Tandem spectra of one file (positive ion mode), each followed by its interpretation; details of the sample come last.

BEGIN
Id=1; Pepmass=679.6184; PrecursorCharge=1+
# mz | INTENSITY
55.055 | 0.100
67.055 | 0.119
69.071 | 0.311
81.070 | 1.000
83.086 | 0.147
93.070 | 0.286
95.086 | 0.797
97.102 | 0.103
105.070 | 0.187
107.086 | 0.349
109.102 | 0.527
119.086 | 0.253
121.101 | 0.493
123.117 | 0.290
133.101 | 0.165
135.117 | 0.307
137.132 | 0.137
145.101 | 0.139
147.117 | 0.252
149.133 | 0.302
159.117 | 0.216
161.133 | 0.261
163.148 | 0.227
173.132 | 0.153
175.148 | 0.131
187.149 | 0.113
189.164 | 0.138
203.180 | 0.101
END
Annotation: Low-mass fragments fit 173.132 C13H17+, 163.148 C12H19+, 161.133 C12H17+, 159.117 C12H15+, 149.133 C11H17+, 147.117 C11H15+, 145.101 C11H13+, 137.132 C10H17+, 135.117 C10H15+, 133.101 C10H13+, 123.117 C9H15+, 119.086 C9H11+, 109.102 C8H13+, 107.086 C8H11+, 105.070 C8H9+, 97.102 C7H13+, 95.086 C7H11+, 93.070 C7H9+, 83.086 C6H11+, 81.070 C6H9+. Eluted at 0.8 min.

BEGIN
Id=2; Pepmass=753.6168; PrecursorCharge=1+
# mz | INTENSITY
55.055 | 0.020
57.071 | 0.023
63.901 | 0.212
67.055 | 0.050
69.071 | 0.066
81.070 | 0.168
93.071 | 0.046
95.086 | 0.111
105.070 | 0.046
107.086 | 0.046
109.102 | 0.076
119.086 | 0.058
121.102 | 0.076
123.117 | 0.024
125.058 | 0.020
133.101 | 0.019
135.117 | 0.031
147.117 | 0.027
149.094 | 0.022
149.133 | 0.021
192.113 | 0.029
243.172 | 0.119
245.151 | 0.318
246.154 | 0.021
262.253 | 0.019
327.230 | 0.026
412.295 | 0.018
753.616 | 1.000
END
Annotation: Low-mass fragments fit 149.133 C11H17+, 147.117 C11H15+, 135.117 C10H15+, 133.101 C10H13+, 123.117 C9H15+, 119.086 C9H11+, 109.102 C8H13+, 107.086 C8H11+, 105.070 C8H9+, 95.086 C7H11+, 81.070 C6H9+, 67.055 C5H7+. Eluted at 0.8 min.

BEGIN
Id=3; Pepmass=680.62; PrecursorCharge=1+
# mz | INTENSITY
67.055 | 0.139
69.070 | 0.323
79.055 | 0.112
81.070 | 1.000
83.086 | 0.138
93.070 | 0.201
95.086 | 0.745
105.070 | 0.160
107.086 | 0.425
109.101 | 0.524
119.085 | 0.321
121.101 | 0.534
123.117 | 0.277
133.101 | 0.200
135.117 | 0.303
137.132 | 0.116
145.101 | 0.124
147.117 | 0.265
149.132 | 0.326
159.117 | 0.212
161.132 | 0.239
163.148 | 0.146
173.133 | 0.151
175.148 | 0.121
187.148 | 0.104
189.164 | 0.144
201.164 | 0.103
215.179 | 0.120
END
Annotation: Low-mass fragments fit 173.133 C13H17+, 163.148 C12H19+, 161.132 C12H17+, 159.117 C12H15+, 149.132 C11H17+, 147.117 C11H15+, 145.101 C11H13+, 137.132 C10H17+, 135.117 C10H15+, 133.101 C10H13+, 123.117 C9H15+, 119.085 C9H11+, 109.101 C8H13+, 107.086 C8H11+, 105.070 C8H9+, 95.086 C7H11+, 93.070 C7H9+, 83.086 C6H11+, 81.070 C6H9+, 79.055 C6H7+, 69.070 C5H9+, 67.055 C5H7+. Eluted at 0.8 min.

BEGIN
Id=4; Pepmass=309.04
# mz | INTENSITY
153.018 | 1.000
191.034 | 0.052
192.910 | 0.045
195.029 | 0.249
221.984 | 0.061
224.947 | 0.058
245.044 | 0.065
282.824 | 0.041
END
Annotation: No confident match or formula. Eluted at 1.7 min.

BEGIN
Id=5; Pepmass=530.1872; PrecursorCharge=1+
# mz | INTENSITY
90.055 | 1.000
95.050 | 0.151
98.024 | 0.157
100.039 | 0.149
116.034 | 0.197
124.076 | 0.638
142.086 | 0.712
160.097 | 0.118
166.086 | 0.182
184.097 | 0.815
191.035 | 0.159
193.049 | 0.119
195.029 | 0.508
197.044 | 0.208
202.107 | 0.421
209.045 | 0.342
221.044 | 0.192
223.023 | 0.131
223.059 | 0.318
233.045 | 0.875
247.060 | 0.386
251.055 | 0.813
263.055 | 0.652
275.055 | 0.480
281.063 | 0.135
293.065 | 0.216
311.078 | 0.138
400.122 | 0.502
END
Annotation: Low-mass fragments fit 166.086 C9H12NO2+, 160.097 C7H14NO3+, 142.086 C7H12NO2+, 124.076 C7H10NO+, 116.034 C4H6NO3+, 100.039 C4H6NO2+, 98.024 C4H4NO2+, 95.050 C6H7O+, 90.055 C3H8NO2+. Eluted at 1.9 min.

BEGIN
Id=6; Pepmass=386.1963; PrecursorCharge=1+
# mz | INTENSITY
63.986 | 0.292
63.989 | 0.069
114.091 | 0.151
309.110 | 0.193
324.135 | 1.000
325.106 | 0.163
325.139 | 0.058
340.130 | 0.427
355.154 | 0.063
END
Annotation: Low-mass fragments fit 114.091 C6H12NO+. Eluted at 2.8 min.

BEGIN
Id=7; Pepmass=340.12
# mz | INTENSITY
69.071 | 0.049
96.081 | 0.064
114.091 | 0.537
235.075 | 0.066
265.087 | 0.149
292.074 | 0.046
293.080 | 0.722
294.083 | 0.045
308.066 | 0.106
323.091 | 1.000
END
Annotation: Low-mass fragments fit 114.091 C6H12NO+, 96.081 C6H10N+. Eluted at 2.9 min.

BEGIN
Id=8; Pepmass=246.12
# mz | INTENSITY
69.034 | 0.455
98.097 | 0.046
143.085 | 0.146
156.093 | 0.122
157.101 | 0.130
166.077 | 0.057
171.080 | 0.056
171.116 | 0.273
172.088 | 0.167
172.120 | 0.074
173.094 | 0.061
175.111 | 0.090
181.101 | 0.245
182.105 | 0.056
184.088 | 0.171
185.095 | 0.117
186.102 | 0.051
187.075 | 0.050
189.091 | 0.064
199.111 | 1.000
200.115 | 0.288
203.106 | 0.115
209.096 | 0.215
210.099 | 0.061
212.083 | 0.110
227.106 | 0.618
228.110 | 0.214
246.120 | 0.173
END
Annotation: Best ion formula, uncertain: C15H17O3+. What was isolated is the M+1 isotope of that ion. (p = 0.78). Eluted at 3.2 min.

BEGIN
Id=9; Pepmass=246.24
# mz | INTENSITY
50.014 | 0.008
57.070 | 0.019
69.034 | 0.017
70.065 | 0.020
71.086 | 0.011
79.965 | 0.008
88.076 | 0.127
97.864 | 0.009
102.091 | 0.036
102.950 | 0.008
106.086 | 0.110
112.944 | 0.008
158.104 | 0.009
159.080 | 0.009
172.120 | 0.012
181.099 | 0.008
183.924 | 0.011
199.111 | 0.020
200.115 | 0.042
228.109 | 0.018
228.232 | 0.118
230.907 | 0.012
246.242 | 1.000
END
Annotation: No annotation. Eluted at 3.5 min.

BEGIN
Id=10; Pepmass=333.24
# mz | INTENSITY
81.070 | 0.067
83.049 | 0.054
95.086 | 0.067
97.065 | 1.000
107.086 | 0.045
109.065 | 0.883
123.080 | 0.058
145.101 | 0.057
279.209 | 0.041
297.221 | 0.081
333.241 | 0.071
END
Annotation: Low-mass fragments fit 123.080 C8H11O+, 109.065 C7H9O+, 97.065 C6H9O+, 95.086 C7H11+, 83.049 C5H7O+, 81.070 C6H9+. Eluted at 3.9 min.

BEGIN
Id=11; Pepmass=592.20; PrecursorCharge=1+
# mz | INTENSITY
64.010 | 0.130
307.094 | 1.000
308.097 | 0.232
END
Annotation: Unknown. Eluted at 4.3 min.

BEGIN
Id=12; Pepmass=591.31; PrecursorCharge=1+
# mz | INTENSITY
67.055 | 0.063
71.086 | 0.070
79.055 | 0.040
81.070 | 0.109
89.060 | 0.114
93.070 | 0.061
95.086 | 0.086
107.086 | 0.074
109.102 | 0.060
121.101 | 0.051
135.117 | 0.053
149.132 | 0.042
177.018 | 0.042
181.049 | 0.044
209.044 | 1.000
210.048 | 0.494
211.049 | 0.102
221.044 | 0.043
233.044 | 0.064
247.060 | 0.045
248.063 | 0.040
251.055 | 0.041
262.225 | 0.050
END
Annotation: Low-mass fragments fit 135.117 C10H15+, 109.102 C8H13+, 107.086 C8H11+, 95.086 C7H11+, 93.070 C7H9+, 89.060 C4H9O2+, 81.070 C6H9+, 71.086 C5H11+, 67.055 C5H7+. Eluted at 6.5 min.

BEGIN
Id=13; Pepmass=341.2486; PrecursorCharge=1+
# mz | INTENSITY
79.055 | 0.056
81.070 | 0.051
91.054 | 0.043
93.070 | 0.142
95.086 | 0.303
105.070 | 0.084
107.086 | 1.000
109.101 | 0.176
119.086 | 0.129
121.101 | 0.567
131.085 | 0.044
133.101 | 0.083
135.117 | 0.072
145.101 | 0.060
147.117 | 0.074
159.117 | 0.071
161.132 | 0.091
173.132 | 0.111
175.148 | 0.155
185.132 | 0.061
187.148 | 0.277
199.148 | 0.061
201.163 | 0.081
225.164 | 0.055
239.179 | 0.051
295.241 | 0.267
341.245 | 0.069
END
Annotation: Low-mass fragments fit 173.132 C13H17+, 161.132 C12H17+, 159.117 C12H15+, 147.117 C11H15+, 145.101 C11H13+, 135.117 C10H15+, 133.101 C10H13+, 119.086 C9H11+, 109.101 C8H13+, 107.086 C8H11+, 105.070 C8H9+, 95.086 C7H11+, 93.070 C7H9+, 81.070 C6H9+, 79.055 C6H7+. Eluted at 7.3 min.

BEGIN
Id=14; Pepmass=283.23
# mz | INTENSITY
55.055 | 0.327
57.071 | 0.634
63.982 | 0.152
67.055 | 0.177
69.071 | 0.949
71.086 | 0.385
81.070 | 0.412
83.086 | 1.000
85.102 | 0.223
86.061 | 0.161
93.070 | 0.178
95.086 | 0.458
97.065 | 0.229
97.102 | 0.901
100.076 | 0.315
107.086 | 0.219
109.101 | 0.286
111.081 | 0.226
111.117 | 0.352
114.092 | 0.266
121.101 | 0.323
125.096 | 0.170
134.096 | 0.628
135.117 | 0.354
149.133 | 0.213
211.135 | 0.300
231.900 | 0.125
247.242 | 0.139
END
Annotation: Low-mass fragments fit 83.086 C6H11+, 81.070 C6H9+, 71.086 C5H11+. Eluted at 7.5 min.

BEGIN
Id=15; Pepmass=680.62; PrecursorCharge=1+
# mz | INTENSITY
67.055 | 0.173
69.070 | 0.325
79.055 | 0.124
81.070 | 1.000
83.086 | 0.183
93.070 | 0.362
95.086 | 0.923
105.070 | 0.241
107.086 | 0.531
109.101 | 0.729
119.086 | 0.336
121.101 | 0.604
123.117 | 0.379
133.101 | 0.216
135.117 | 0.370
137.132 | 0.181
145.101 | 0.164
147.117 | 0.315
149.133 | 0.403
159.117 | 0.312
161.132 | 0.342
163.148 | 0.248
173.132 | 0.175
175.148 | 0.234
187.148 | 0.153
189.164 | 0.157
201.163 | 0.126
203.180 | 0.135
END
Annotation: Low-mass fragments fit 173.132 C13H17+, 163.148 C12H19+, 161.132 C12H17+, 159.117 C12H15+, 149.133 C11H17+, 147.117 C11H15+, 145.101 C11H13+, 137.132 C10H17+, 135.117 C10H15+, 133.101 C10H13+, 123.117 C9H15+, 119.086 C9H11+, 109.101 C8H13+, 107.086 C8H11+, 105.070 C8H9+, 95.086 C7H11+, 93.070 C7H9+, 83.086 C6H11+, 81.070 C6H9+, 79.055 C6H7+, 69.070 C5H9+, 67.055 C5H7+. Eluted at 8.0 min.

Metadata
Organism: Euphorbiaceae
MS platform: Q-Exactive Plus
Study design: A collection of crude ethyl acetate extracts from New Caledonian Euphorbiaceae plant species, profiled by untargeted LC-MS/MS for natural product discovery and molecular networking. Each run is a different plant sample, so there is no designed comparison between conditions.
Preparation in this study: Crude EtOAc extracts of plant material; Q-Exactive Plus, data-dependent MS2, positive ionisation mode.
Method: Q-Exactive Plus, ddMS2, positive mode
Material: plant crude extract
Setting: New Caledonia
Extract: ethyl acetate
Data set: New Caledonian Euphorbiaceae part1
